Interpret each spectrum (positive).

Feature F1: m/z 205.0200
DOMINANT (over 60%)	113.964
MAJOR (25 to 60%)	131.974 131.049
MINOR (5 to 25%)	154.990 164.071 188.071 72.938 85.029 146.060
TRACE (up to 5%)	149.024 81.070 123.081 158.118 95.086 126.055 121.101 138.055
Reads as inorganic or metal-containing ion. A better scan would help confirm this. Confidence 0.78. Elutes at 5.5 min.

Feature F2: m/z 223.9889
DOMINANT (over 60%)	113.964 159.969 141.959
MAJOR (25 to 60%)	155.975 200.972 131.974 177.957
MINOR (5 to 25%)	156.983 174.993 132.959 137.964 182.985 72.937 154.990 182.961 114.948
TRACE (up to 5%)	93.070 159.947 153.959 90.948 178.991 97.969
Reads as inorganic or metal-containing ion. Confidence 0.80. Elutes at 5.5 min.

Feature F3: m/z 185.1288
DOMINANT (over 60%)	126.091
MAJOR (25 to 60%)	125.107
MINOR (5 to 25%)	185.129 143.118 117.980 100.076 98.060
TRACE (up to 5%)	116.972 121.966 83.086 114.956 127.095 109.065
Tentatively N-[3-(2-oxopyrrolidin-1-yl)propyl]acetamide, CC(=O)NCCCN1CCCC1=O (C9H16N2O2, [M+H]+). Confidence 0.67. Elutes at 5.5 min.
Peak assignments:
- 98.060 C5H8NO+ (C4H9NO lost)
- 100.076 C5H10NO+ (C4H7NO lost)
- 125.107 C7H13N2+ (C2H4O2 lost)
- 126.091 C7H12NO+ (C2H5NO lost)
- 143.118 C7H15N2O+ (C2H2O lost)
- 185.129 C9H17N2O2+ (precursor)
Structure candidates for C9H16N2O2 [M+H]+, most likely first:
- N-[3-(2-oxopyrrolidin-1-yl)propyl]acetamide, CC(=O)NCCCN1CCCC1=O: 0.67
- something else: 0.33

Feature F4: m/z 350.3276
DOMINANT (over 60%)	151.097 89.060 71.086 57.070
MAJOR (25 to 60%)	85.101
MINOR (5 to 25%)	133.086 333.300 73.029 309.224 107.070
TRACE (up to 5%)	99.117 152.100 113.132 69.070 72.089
Tentatively 2-[2-(2-tridecoxyethoxy)ethoxy]ethanol, CCCCCCCCCCCCCOCCOCCOCCO or a related isomer (C19H40O4, [M+NH4]+). Class: Organooxygen compounds. Confidence 0.59. Elutes at 5.5 min.
Peak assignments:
- 57.070 C4H9+
- 71.086 C5H11+
- 73.029 C3H5O2+
- 85.101 C6H13+
- 99.117 C7H15+
- 107.070 C4H11O3+
- 151.097 C6H15O4+
- 333.300 C19H41O4+ (NH3 lost)
Structure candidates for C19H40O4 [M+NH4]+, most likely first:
- 2-[2-(2-tridecoxyethoxy)ethoxy]ethanol, CCCCCCCCCCCCCOCCOCCOCCO: 0.59
- 2-[2-[2-(11-methyldodecoxy)ethoxy]ethoxy]ethanol, CC(C)CCCCCCCCCCOCCOCCOCCO: 0.07
- something else: 0.34

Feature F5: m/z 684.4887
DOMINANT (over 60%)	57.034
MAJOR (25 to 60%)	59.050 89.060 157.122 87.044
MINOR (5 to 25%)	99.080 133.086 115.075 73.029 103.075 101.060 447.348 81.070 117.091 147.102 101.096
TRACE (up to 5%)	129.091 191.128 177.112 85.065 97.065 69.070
Ion formula probably C34H70NO12+. Confidence 0.79. Elutes at 5.5 min.
Peak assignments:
- 57.034 C3H5O+
- 59.050 C3H7O+
- 73.029 C3H5O2+
- 81.070 C6H9+
- 87.044 C4H7O2+
- 89.060 C4H9O2+
- 99.080 C6H11O+
- 101.060 C5H9O2+
- 101.096 C6H13O+
- 103.075 C5H11O2+
- 115.075 C6H11O2+
- 117.091 C6H13O2+
- 129.091 C7H13O2+
- 133.086 C6H13O3+
- 147.102 C7H15O3+
- 157.122 C9H17O2+
- 177.112 C8H17O4+
- 191.128 C9H19O4+

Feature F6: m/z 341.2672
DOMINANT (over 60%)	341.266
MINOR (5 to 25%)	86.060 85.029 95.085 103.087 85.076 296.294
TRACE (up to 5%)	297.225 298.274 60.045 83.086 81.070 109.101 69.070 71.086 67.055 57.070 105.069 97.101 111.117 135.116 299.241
Low-mass fragments fit 135.116 C10H15+, 111.117 C8H15+, 109.101 C8H13+, 105.069 C8H9+, 103.087 C4H11N2O+, 97.101 C7H13+, 95.085 C7H11+, 86.060 C4H8NO+, 85.076 C4H9N2+, 85.029 C4H5O2+, 83.086 C6H11+, 81.070 C6H9+, 71.086 C5H11+, 69.070 C5H9+, 67.055 C5H7+, 60.045 C2H6NO+, 57.070 C4H9+. Formula: undetermined. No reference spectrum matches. Elutes at 5.5 min.

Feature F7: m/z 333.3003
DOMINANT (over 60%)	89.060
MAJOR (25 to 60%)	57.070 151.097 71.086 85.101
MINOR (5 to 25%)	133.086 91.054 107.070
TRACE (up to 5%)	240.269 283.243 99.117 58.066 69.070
Tentatively 2-[2-(2-tridecoxyethoxy)ethoxy]ethanol, CCCCCCCCCCCCCOCCOCCOCCO or a related isomer (C19H40O4, [M+H]+). Class: Organooxygen compounds. Confidence 0.65. Elutes at 5.5 min.
Peak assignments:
- 57.070 C4H9+
- 71.086 C5H11+
- 85.101 C6H13+
- 91.054 C7H7+
- 107.070 C4H11O3+
- 151.097 C6H15O4+
Structure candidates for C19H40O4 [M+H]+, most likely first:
- 2-[2-(2-tridecoxyethoxy)ethoxy]ethanol, CCCCCCCCCCCCCOCCOCCOCCO: 0.65
- 2-[2-[2-(11-methyldodecoxy)ethoxy]ethoxy]ethanol, CC(C)CCCCCCCCCCOCCOCCOCCO: 0.04
- something else: 0.31

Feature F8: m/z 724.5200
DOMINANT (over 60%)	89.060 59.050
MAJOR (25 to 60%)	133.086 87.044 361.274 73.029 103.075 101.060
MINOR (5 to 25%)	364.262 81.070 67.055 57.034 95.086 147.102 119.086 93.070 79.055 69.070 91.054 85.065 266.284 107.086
Low-mass fragments fit 119.086 C9H11+, 107.086 C8H11+, 101.060 C5H9O2+, 95.086 C7H11+, 93.070 C7H9+, 91.054 C7H7+, 89.060 C4H9O2+, 87.044 C4H7O2+, 85.065 C5H9O+, 81.070 C6H9+, 79.055 C6H7+, 73.029 C3H5O2+, 69.070 C5H9+, 67.055 C5H7+, 59.050 C3H7O+, 57.034 C3H5O+. Ranked ion formulas (unconfirmed): C37H74NO12+ 0.47. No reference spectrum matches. Elutes at 5.5 min.

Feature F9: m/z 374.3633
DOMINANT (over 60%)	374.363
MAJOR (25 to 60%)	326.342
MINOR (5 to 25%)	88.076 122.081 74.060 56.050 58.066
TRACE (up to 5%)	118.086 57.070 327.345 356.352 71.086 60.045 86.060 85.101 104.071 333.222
Tentatively N,N-bis(2-hydroxyethyl)octadecan-1-amine oxide, CCCCCCCCCCCCCCCCCC[N+]([O-])(CCO)CCO or a related isomer (C22H47NO3, [M+H]+). Class: Organonitrogen compounds. Confidence 0.60. Elutes at 5.6 min.
Peak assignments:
- 56.050 C3H6N+
- 57.070 C4H9+
- 58.066 C3H8N+
- 60.045 C2H6NO+
- 71.086 C5H11+
- 74.060 C3H8NO+
- 85.101 C6H13+
- 86.060 C4H8NO+
- 88.076 C4H10NO+
- 118.086 C5H12NO2+
- 122.081 C4H12NO3+
- 326.342 C21H44NO+ (CH4O2 lost)
- 356.352 C22H46NO2+ (H2O lost)
- 374.363 C22H48NO3+ (precursor)
Structure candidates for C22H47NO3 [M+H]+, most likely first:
- N,N-bis(2-hydroxyethyl)octadecan-1-amine oxide, CCCCCCCCCCCCCCCCCC[N+]([O-])(CCO)CCO: 0.60
- something else: 0.40

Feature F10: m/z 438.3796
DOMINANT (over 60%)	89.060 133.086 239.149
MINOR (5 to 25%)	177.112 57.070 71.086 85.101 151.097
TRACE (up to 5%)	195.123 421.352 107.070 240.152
C23H52NO6+; most likely C23H48O6 as [M+NH4]+. No structure assigned. Class: Organooxygen compounds. Confidence 0.89. Elutes at 5.6 min.
Peak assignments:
- 57.070 C4H9+
- 71.086 C5H11+
- 85.101 C6H13+
- 151.097 C6H15O4+
- 195.123 C8H19O5+
- 239.149 C10H23O6+
Structure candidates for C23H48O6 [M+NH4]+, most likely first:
- 2-[2-[2-[2-(2-tridecoxyethoxy)ethoxy]ethoxy]ethoxy]ethanol, CCCCCCCCCCCCCOCCOCCOCCOCCOCCO: 0.20
- CCCCCCCCCCCC(C)OCCOCCOCCOCCOCCO (in silico): 0.11
- something else: 0.69

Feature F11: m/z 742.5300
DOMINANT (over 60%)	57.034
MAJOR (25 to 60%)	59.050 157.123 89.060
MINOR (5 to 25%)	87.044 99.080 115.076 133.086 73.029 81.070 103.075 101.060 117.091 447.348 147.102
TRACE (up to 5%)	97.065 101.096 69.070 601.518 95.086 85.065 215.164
Low-mass fragments fit 157.123 C9H17O2+, 147.102 C7H15O3+, 115.076 C6H11O2+, 89.060 C4H9O2+, 87.044 C4H7O2+, 81.070 C6H9+, 73.029 C3H5O2+, 59.050 C3H7O+, 57.034 C3H5O+. Formula: undetermined. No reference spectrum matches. Elutes at 5.6 min.

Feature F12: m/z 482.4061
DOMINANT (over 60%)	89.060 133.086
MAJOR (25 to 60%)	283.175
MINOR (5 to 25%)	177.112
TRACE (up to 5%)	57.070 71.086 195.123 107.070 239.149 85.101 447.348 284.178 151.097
C25H56NO7+; most likely C25H52O7 as [M+NH4]+. No structure assigned. Class: Organooxygen compounds. Confidence 0.88. Elutes at 5.6 min.
Peak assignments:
- 57.070 C4H9+
- 71.086 C5H11+
- 283.175 C12H27O7+
Structure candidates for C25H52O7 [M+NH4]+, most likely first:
- CCCCCCCCCCCCCOCCOCCOCCOCCOCCOCCO: 0.27
- CCCCCCCCCCCC(C)OCCOCCOCCOCCOCCOCCO (in silico): 0.08
- something else: 0.65

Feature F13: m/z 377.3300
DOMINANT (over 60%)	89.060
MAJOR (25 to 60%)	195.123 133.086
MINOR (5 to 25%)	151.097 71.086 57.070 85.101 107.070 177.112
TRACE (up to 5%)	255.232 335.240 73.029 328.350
Low-mass fragments fit 107.070 C4H11O3+, 89.060 C4H9O2+, 85.101 C6H13+, 71.086 C5H11+, 57.070 C4H9+. Formula: undetermined. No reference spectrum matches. Elutes at 5.6 min.

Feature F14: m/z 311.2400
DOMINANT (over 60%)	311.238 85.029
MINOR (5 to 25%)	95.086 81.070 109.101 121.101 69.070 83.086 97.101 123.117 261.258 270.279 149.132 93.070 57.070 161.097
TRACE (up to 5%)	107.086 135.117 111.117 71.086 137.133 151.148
Low-mass fragments fit 151.148 C11H19+, 149.132 C11H17+, 137.133 C10H17+, 135.117 C10H15+, 123.117 C9H15+, 121.101 C9H13+, 111.117 C8H15+, 109.101 C8H13+, 107.086 C8H11+, 97.101 C7H13+, 95.086 C7H11+, 93.070 C7H9+, 85.029 C4H5O2+, 83.086 C6H11+, 81.070 C6H9+, 71.086 C5H11+, 69.070 C5H9+, 57.070 C4H9+. Formula: undetermined. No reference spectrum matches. Elutes at 5.6 min.

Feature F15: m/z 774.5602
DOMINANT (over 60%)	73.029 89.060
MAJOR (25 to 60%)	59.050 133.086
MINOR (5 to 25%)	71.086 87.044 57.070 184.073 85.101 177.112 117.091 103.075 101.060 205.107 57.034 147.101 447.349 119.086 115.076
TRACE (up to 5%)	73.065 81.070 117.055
Ion formula probably C38H80NO14+. Confidence 0.54. Elutes at 5.6 min.
Peak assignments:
- 57.034 C3H5O+
- 57.070 C4H9+
- 59.050 C3H7O+
- 71.086 C5H11+
- 73.029 C3H5O2+
- 73.065 C4H9O+
- 85.101 C6H13+
- 87.044 C4H7O2+
- 89.060 C4H9O2+
- 101.060 C5H9O2+
- 103.075 C5H11O2+
- 115.076 C6H11O2+
- 117.091 C6H13O2+
- 119.086 C9H11+
- 133.086 C6H13O3+
- 147.101 C7H15O3+
- 177.112 C8H17O4+
- 184.073 C9H12O4+•
- 205.107 C9H17O5+
Structure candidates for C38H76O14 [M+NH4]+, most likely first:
- CCCCCCCCCCCCCOCCOCCOCCOCCOCCOCCOCCOCCOCCOCCOCCOCCOC=O (in silico): 0.08
- CCCCCCCCCCCCCOCCOCCOCCOCCOCCOCCOCCOCCOCCOCCOCCOCCC(=O)O: 0.04
- something else: 0.88

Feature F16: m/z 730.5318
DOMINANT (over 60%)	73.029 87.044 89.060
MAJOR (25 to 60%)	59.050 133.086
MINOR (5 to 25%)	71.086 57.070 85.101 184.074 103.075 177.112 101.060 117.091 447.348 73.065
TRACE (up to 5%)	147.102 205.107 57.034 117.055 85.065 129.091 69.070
C36H76NO13+; most likely C36H72O13 as [M+NH4]+. No structure assigned. A better scan would help confirm this. Confidence 0.80. Elutes at 5.6 min.
Peak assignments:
- 57.034 C3H5O+
- 57.070 C4H9+
- 59.050 C3H7O+
- 71.086 C5H11+
- 73.029 C3H5O2+
- 73.065 C4H9O+
- 85.101 C6H13+
- 87.044 C4H7O2+
- 89.060 C4H9O2+
- 101.060 C5H9O2+
- 103.075 C5H11O2+
- 117.055 C5H9O3+
- 117.091 C6H13O2+
- 133.086 C6H13O3+
- 147.102 C7H15O3+
- 177.112 C8H17O4+
- 205.107 C9H17O5+
Structure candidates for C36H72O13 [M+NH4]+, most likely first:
- CCCCCCCCCCCCCC(=O)OCCOCCOCCOCCOCCOCCOCCOCCOCCOCCOCCO: 0.50
- something else: 0.50

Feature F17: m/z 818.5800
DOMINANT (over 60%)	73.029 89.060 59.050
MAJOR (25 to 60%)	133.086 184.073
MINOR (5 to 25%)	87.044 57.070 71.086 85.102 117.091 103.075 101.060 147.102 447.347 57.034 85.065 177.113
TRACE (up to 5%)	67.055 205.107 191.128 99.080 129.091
Ion formula probably C40H84NO15+. Confidence 0.58. Elutes at 5.6 min.
Peak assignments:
- 57.034 C3H5O+
- 57.070 C4H9+
- 59.050 C3H7O+
- 67.055 C5H7+
- 71.086 C5H11+
- 73.029 C3H5O2+
- 85.065 C5H9O+
- 85.102 C6H13+
- 87.044 C4H7O2+
- 89.060 C4H9O2+
- 101.060 C5H9O2+
- 103.075 C5H11O2+
- 117.091 C6H13O2+
- 133.086 C6H13O3+
- 147.102 C7H15O3+
- 177.113 C8H17O4+
- 184.073 C9H12O4+•
- 447.347 C28H47O4+
Structure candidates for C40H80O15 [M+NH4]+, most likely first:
- CCCCCCCCCCCCCOCCOCCOCCOCCOCCOCCOCCOCCOCCOCCOCCOCCOCCC(=O)O: 0.16
- CCCCCCCCCCCCCOCCOCCOCCOCCOCCOCCOCCOCCOCCOCCOCCOCCOCC(=O)OC: 0.04
- something else: 0.80

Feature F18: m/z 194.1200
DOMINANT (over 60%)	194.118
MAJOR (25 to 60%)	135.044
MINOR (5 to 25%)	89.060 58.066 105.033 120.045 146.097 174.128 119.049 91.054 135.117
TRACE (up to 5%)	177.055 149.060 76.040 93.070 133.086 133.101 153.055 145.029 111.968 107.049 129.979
C11H16NO2+; most likely C11H15NO2 as [M+H]+. No structure assigned. Confidence 0.81. Elutes at 5.6 min.
Peak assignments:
- 58.066 C3H8N+
- 76.040 C2H6NO2+
- 91.054 C7H7+
- 93.070 C7H9+
- 105.033 C7H5O+ (C4H11NO lost)
- 119.049 C8H7O+ (C3H9NO lost)
- 120.045 C7H6NO+ (C4H10O lost)
- 133.101 C10H13+ (CH3NO2 lost)
- 135.044 C8H7O2+ (C3H9N lost)
- 135.117 C10H15+ (CHNO2 lost)
- 146.097 C10H12N+ (CH4O2 lost)
- 149.060 C9H9O2+ (C2H7N lost)
- 194.118 C11H16NO2+ (precursor)

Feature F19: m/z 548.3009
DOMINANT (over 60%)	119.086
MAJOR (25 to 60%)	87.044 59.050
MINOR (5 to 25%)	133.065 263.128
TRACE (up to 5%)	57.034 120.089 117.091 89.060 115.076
Ranked ion formulas (unconfirmed): C33H42NO6+ 0.69. If C33H42NO6+: fragments: 263.128 C15H19O4+, 133.065 C9H9O+, 119.086 C9H11+, 117.091 C6H13O2+, 87.044 C4H7O2+, 59.050 C3H7O+, 57.034 C3H5O+. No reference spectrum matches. Elutes at 5.7 min.

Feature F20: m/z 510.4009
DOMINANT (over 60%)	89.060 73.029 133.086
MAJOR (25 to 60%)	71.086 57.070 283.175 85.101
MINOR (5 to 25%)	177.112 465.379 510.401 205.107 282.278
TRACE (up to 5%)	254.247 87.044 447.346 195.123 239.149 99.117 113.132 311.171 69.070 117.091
C26H56NO8+; most likely C26H52O8 as [M+NH4]+. No structure assigned. Confidence 0.89. Elutes at 5.7 min.
Peak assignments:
- 57.070 C4H9+
- 71.086 C5H11+
- 73.029 C3H5O2+
- 85.101 C6H13+
- 87.044 C4H7O2+
- 89.060 C4H9O2+
- 133.086 C6H13O3+
- 177.112 C8H17O4+
- 195.123 C8H19O5+
- 205.107 C9H17O5+
- 239.149 C10H23O6+
- 254.247 C16H32NO+
- 283.175 C12H27O7+
- 465.379 C25H53O7+ (CH3NO lost)
- 510.401 C26H56NO8+ (precursor)
Structure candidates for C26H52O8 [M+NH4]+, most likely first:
- CCCCCCCCCCCCCC(=O)OCCOCCOCCOCCOCCOCCO: 0.30
- something else: 0.70

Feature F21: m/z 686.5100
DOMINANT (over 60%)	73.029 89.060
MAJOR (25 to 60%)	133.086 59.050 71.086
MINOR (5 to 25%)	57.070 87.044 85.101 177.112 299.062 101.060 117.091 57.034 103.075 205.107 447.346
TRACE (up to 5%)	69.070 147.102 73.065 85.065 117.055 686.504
Ion formula probably C38H73NO7P+. Another ion of the same compound would help confirm this. Confidence 0.84. Elutes at 5.7 min.
Peak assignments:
- 57.034 C3H5O+
- 57.070 C4H9+
- 59.050 C3H7O+
- 69.070 C5H9+
- 71.086 C5H11+
- 73.029 C3H5O2+
- 73.065 C4H9O+
- 85.101 C6H13+
- 87.044 C4H7O2+
- 101.060 C5H9O2+
- 103.075 C5H11O2+
- 117.091 C6H13O2+
- 147.102 C7H15O3+
- 447.346 C28H47O4+

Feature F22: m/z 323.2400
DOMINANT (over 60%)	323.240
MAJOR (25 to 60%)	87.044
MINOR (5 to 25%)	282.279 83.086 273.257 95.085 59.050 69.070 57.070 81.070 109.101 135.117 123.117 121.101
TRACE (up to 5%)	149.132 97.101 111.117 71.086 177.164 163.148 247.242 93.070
Low-mass fragments fit 163.148 C12H19+, 149.132 C11H17+, 135.117 C10H15+, 123.117 C9H15+, 121.101 C9H13+, 111.117 C8H15+, 109.101 C8H13+, 97.101 C7H13+, 95.085 C7H11+, 93.070 C7H9+, 87.044 C4H7O2+, 83.086 C6H11+, 81.070 C6H9+, 71.086 C5H11+, 69.070 C5H9+, 59.050 C3H7O+, 57.070 C4H9+. Formula: undetermined. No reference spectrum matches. Elutes at 5.7 min.

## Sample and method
Species: Homo sapiens
MS platform: Q Exactive
Run details: method: C18 positive ESI, Q Exactive; extract: methanol; material: urine; clinical group: healthy
Project: Amerindians UrbanizationGradient
Accession: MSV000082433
